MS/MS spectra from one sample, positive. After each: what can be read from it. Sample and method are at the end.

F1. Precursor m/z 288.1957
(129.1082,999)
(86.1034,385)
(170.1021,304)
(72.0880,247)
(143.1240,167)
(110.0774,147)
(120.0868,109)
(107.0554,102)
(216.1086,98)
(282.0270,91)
C13H26N3O4+; most likely C13H25N3O4 as [M+H]+. No structure assigned. Much of the strong signal is not assigned to this ion. Elutes at 177 s.

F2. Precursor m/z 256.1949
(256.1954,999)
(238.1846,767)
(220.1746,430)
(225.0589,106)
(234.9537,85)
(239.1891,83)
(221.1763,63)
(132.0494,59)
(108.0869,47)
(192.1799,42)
Losses from the precursor: H2O to 238.1846, 2 H2O to 220.1746. No formula scored well. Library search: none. Elutes at 178 s.

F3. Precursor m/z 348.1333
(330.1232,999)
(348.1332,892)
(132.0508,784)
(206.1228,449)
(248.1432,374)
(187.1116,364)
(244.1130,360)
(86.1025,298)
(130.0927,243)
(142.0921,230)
Losses from the precursor: H2O to 330.1232. No formula scored well. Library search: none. Elutes at 178 s.

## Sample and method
Organism or sample type: Mus musculus
MS platform: impact
Health: Chagas disease (infected)
Time: day 3 post-infection
Extract: 50% methanol
Treatment: Trypanosoma cruzi infection (CL+Luc)
Method: LC-MS C18 positive ESI, maXis Impact
Infection phase: post
Material: feces
Latitude and longitude as deposited: 32.84 N, 117.26 W
Keywords: Chagas, fecal, Trypanosoma cruzi
Repository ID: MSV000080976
